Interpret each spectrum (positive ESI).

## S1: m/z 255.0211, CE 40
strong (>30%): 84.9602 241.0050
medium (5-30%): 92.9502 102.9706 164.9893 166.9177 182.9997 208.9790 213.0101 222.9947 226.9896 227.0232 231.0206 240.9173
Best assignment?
Likely calcium adduct ion: CaC6H15O6S+. Retention 11.8 min.

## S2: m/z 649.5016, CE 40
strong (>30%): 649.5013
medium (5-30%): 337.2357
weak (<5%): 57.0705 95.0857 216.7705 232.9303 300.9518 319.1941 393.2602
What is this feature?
Tentative composition C37H70NaO7+. Retention 11.8 min.

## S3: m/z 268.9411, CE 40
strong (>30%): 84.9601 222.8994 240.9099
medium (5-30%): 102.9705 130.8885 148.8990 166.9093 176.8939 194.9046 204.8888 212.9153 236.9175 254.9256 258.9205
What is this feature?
Reads as inorganic or metal-containing ion. Retention 11.8 min.

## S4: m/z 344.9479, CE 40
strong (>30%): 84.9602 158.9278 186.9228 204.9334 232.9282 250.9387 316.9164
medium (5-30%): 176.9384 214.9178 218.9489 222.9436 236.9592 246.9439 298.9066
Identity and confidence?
Reads as inorganic or metal-containing ion. The spectrum may be mixed. Retention 11.9 min.

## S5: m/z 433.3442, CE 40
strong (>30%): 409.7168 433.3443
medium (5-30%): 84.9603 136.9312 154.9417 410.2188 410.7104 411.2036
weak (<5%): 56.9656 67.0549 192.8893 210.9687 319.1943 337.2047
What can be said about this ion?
Tentative composition C29H46NaO+. This ion alone may not settle the call. Retention 11.8 min.

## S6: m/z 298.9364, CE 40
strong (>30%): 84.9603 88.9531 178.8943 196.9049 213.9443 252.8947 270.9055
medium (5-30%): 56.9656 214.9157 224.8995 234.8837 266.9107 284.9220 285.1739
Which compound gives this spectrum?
Reads as inorganic or metal-containing ion. Retention 11.8 min.

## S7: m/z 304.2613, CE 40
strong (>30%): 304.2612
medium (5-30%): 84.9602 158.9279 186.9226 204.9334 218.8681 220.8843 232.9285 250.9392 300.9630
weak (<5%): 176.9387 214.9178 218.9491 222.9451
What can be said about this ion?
Tentative composition C18H35NNaO+. This ion alone may not settle the call. Retention 11.9 min.

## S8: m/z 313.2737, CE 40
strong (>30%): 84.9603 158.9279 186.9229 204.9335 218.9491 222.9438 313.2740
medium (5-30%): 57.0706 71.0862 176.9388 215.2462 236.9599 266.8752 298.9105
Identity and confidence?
Ion formula C19H37O3+; adduct and structure open. This scan alone may not settle the call. Some main peaks are unassigned, so the spectrum may be mixed. The spectrum may be mixed. Retention 11.9 min.

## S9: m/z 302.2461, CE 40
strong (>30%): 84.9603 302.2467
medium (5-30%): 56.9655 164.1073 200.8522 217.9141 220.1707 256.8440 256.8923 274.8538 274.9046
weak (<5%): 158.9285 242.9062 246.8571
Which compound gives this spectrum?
No confident formula. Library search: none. Retention 11.9 min.

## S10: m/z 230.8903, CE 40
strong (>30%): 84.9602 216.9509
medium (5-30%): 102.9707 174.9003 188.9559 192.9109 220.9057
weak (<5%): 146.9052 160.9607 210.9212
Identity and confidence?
Reads as inorganic or metal-containing ion. The spectrum may be mixed. Retention 11.8 min.

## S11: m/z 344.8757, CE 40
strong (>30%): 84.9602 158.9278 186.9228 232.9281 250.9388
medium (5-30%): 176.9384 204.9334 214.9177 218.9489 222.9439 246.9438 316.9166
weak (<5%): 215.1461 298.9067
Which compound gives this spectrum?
Reads as inorganic or metal-containing ion. Retention 11.8 min.

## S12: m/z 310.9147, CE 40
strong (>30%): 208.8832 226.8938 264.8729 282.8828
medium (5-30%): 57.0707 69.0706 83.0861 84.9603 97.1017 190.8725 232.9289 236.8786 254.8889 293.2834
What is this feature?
Reads as inorganic or metal-containing ion. The spectrum may be mixed. Retention 11.8 min.

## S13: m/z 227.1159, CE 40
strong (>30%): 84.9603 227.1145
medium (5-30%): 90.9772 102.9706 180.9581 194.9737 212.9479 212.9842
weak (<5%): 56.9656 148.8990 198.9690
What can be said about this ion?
Reads as inorganic or metal-containing ion. The spectrum may be mixed. Retention 11.9 min.

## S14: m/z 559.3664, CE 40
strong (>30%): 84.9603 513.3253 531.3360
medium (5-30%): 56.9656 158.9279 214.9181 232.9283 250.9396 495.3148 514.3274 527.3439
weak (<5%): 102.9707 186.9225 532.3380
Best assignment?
Losses from the precursor: C2H4 to 531.3360, C2H6O to 513.3253. No confident formula. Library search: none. Retention 11.8 min.

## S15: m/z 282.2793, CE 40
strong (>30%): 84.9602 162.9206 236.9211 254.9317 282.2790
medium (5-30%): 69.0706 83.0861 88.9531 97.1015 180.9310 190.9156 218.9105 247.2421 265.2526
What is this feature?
Tentative composition C18H36NO+. Some main peaks are unassigned, so the spectrum may be mixed. The spectrum may be mixed. Retention 11.8 min.

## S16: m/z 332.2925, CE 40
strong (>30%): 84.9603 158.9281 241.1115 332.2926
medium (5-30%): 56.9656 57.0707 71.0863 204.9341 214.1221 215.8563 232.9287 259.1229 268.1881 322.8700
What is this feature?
Tentative composition C20H39NNaO+. This ion alone may not settle the call. Some main peaks are unassigned, so the spectrum may be mixed. Retention 11.8 min.

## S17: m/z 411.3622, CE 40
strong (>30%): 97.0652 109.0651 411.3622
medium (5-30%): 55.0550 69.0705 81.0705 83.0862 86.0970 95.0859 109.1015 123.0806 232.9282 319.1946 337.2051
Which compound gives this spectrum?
Low-mass fragments fit 123.0806 C8H11O+, 109.1015 C8H13+, 109.0651 C7H9O+, 97.0652 C6H9O+, 95.0859 C7H11+, 86.0970 C5H12N+, 83.0862 C6H11+, 81.0705 C6H9+, 69.0705 C5H9+, 55.0550 C4H7+. No confident formula. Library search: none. Retention 11.8 min.

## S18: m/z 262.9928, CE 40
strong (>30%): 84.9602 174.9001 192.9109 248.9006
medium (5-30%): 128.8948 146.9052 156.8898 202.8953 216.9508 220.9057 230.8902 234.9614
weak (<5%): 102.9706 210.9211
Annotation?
Reads as inorganic or metal-containing ion. The spectrum may be mixed. Retention 11.8 min.

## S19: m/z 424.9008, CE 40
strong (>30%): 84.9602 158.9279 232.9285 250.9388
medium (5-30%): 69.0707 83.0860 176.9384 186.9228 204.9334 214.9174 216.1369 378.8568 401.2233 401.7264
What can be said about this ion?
Reads as inorganic or metal-containing ion. Retention 11.8 min.

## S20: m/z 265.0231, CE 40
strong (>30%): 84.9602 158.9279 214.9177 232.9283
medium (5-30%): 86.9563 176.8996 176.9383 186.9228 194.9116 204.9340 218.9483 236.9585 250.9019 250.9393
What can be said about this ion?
Reads as inorganic or metal-containing ion. The spectrum may be mixed. Retention 11.8 min.

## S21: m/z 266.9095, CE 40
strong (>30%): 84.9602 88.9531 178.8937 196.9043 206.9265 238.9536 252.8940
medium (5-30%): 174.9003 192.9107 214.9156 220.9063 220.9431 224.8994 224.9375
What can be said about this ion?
Reads as inorganic or metal-containing ion. The spectrum may be mixed. Retention 11.8 min.

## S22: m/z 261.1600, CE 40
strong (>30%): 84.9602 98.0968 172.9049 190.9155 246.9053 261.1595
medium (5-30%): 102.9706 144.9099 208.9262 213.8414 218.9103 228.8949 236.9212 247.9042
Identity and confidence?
Reads as inorganic or metal-containing ion. The spectrum may be mixed. Retention 11.8 min.

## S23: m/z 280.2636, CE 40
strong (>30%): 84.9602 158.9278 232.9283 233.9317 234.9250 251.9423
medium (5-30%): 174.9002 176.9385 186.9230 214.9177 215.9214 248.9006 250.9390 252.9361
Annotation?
Reads as inorganic or metal-containing ion. The spectrum may be mixed. Retention 11.8 min.

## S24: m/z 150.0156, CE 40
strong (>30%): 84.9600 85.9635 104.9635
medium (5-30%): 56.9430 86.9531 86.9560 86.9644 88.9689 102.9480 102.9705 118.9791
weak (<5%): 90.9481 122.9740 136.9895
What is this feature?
Reads as inorganic or metal-containing ion. Retention 11.8 min.

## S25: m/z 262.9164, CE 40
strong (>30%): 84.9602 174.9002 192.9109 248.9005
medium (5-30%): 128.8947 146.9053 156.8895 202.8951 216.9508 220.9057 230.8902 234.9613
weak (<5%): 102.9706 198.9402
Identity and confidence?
Reads as inorganic or metal-containing ion. Retention 11.8 min.

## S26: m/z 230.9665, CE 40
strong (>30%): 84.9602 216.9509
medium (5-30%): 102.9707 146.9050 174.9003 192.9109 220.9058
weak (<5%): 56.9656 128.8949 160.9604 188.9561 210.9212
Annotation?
Reads as inorganic or metal-containing ion. The spectrum may be mixed. Retention 11.8 min.

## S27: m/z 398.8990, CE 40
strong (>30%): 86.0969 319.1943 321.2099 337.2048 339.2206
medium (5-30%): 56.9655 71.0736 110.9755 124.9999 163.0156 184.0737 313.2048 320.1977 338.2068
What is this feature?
Low-mass fragments fit 86.0969 C5H12N+. No confident formula. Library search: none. The spectrum may be mixed. Retention 11.8 min.

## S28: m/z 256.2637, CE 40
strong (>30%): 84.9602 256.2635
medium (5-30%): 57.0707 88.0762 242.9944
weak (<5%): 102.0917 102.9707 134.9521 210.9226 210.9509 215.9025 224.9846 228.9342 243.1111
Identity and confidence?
C16H34NO+; most likely C16H33NO as [M+H]+. No structure assigned. The spectrum may be mixed. Retention 11.8 min.

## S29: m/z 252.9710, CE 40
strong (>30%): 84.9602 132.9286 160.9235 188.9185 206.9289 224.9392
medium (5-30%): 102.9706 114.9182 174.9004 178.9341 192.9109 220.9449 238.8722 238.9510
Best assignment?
Reads as inorganic or metal-containing ion. Retention 11.9 min.

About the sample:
Organism or sample type: Triticum aestivum
Acquired on: Thermo Q Exactive HF-X Orbitrap
Strain: Zhengmai 7698
Method: positive polarity, C18
Material: grain
Extract: 80% methanol
Sample metadata: cultivar: ZM7698; chromatography: Reversed phase; Thermo Hypersil GOLD C18 (100 x 2.1mm, 1.9um)
Project: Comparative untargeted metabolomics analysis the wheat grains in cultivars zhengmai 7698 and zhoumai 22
